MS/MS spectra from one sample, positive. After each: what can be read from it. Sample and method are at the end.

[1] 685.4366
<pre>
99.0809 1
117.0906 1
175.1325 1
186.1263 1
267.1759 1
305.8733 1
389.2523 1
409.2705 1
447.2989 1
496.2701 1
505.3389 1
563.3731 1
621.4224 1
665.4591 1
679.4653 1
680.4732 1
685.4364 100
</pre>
Best ion formula, uncertain: C42H63NaO4P+. Another ion of the same compound would help confirm this. Eluted at 617 s.

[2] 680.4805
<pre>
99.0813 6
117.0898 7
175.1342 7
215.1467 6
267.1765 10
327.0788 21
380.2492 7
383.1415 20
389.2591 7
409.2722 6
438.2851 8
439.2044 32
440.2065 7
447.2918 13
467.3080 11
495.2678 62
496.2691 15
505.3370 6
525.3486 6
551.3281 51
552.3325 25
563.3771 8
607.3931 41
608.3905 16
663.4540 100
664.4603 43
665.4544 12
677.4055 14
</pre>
[M+NH4]+ of C42H63O4P, probably Tris(2,4-di-tert-butylphenyl)phosphate, CC(C)(C)c1ccc(OP(=O)(Oc2ccc(C(C)(C)C)cc2C(C)(C)C)Oc2ccc(C(C)(C)C)cc2C(C)(C)C)c(C(C)(C)C)c1. Eluted at 617 s.
Fragment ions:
- 99.0813 C6H11O+
- 327.0788 C18H16O4P+
- 383.1415 C22H24O4P+
- 439.2044 C26H32O4P+
- 495.2678 C30H40O4P+ loss of C12H27N
- 525.3486 C33H50O3P+ loss of C9H17NO
- 551.3281 C34H48O4P+ loss of C8H19N
- 607.3931 C38H56O4P+ loss of C4H11N
- 663.4540 C42H64O4P+ loss of NH3
Ranked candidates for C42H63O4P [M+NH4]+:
- Tris(2,4-di-tert-butylphenyl)phosphate, CC(C)(C)c1ccc(OP(=O)(Oc2ccc(C(C)(C)C)cc2C(C)(C)C)Oc2ccc(C(C)(C)C)cc2C(C)(C)C)c(C(C)(C)C)c1: 79%
- none of these: 21%

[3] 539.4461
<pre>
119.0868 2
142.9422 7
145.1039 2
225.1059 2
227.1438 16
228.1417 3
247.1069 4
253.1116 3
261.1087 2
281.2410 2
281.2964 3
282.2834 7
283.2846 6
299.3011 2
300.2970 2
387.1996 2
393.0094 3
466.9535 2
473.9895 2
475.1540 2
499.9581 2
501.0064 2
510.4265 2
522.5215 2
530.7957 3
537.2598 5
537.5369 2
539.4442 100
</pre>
Best ion formula, uncertain: C36H59O3+. Eluted at 619 s.

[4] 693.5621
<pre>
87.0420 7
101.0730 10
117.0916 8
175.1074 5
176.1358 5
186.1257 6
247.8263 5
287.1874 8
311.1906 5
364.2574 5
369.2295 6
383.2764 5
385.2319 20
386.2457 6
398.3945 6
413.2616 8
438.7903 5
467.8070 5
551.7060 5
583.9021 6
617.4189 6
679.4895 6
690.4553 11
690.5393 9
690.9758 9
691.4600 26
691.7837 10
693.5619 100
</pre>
By mass alone: 117.0916 C6H13O2+. No confident formula. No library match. Eluted at 623 s.

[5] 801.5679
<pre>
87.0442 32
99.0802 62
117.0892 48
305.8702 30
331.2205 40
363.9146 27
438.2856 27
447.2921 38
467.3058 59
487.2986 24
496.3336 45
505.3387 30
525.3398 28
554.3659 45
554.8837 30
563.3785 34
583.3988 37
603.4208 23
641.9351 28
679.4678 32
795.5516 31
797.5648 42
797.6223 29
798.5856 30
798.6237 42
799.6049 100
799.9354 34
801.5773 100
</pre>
By mass alone: 99.0802 C6H11O+, 87.0442 C4H7O2+. No confident formula. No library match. Eluted at 623 s.

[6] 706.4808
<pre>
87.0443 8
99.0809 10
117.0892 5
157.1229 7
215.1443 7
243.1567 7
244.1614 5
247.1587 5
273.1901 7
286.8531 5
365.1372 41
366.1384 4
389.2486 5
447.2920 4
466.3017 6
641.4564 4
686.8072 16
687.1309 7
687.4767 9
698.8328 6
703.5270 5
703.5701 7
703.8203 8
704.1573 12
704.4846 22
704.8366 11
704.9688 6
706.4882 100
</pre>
By mass alone: 157.1229 C9H17O2+, 99.0809 C6H11O+, 87.0443 C4H7O2+. No confident formula. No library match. Eluted at 624 s.

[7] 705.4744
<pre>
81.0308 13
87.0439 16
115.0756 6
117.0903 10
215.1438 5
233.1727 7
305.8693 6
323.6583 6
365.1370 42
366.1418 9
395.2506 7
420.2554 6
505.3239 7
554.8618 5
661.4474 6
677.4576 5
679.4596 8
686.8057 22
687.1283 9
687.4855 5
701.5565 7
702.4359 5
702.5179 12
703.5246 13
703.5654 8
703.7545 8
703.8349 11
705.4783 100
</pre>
By mass alone: 115.0756 C6H11O2+, 87.0439 C4H7O2+. No confident formula. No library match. Eluted at 624 s.

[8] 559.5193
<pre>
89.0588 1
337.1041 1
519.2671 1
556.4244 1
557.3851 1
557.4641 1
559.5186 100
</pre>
Ion formula C34H68N2NaO2+; adduct and structure open. Another ion of the same compound would help confirm this. Eluted at 626 s.

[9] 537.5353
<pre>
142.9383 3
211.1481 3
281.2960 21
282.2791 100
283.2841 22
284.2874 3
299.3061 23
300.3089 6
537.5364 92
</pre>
Tentatively N-[2-(hexadecanoylamino)ethyl]hexadecanamide, CCCCCCCCCCCCCCCC(=O)NCCNC(=O)CCCCCCCCCCCCCCC or a related isomer (C34H68N2O2, [M+H]+). Eluted at 628 s.
Fragment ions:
- 281.2960 C18H37N2+
- 282.2791 C18H36NO+
- 299.3061 C18H39N2O+
- 537.5364 C34H69N2O2+ (precursor)
Ranked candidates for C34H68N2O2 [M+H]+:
- N-[2-(hexadecanoylamino)ethyl]hexadecanamide, CCCCCCCCCCCCCCCC(=O)NCCNC(=O)CCCCCCCCCCCCCCC: 68%
- none of these: 32%

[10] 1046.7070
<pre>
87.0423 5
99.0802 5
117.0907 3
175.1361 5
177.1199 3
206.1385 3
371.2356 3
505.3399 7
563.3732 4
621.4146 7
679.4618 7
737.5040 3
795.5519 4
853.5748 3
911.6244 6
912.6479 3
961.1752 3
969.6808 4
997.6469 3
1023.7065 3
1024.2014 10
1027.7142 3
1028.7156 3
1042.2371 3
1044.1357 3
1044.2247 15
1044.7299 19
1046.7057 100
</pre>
By mass alone: 117.0907 C6H13O2+, 99.0802 C6H11O+. No confident formula. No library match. Eluted at 630 s.

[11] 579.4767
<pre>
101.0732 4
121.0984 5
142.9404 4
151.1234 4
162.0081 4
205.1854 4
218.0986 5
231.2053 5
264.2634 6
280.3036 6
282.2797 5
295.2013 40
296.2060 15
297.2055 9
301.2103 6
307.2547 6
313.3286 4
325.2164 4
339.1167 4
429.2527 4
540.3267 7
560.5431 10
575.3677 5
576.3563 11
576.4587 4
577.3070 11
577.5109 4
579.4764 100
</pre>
By mass alone: 151.1234 C9H15N2+. No confident formula. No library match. Eluted at 633 s.

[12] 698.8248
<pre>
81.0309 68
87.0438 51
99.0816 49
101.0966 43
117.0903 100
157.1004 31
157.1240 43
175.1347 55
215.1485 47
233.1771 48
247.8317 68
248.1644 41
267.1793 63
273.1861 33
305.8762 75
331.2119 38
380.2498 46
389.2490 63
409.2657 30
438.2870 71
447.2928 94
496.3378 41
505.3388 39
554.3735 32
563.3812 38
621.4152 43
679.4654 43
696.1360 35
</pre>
By mass alone: 101.0966 C6H13O+, 87.0438 C4H7O2+. No confident formula. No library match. Eluted at 633 s.

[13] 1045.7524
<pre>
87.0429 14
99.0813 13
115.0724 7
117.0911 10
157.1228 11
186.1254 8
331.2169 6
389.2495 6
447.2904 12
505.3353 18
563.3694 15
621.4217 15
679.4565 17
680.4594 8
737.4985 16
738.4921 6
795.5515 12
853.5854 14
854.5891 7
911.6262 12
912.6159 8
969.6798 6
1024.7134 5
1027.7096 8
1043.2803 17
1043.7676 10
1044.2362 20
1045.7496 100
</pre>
By mass alone: 157.1228 C9H17O2+, 117.0911 C6H13O2+. No confident formula. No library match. Eluted at 634 s.

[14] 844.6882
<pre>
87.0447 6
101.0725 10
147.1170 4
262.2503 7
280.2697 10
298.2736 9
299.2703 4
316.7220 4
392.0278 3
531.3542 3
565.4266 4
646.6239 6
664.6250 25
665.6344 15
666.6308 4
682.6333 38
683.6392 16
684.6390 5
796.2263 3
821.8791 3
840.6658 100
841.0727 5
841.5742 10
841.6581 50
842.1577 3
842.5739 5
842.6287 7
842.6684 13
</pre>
Best ion formula, uncertain: C48H94NO10+. A better scan would help confirm this. Eluted at 637 s.

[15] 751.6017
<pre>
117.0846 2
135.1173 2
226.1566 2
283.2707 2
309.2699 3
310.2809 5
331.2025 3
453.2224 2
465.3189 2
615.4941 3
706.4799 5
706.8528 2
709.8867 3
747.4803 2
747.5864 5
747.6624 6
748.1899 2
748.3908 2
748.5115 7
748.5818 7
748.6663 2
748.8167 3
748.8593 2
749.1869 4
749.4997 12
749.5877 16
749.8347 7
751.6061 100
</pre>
By mass alone: 135.1173 C10H15+. No confident formula. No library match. Eluted at 637 s.

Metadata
Organism or sample type: Homo sapiens
Instrument: maXis
Material: feces
Study: Danone fermentation study
Keywords: fecal, fermentation, fermented foods
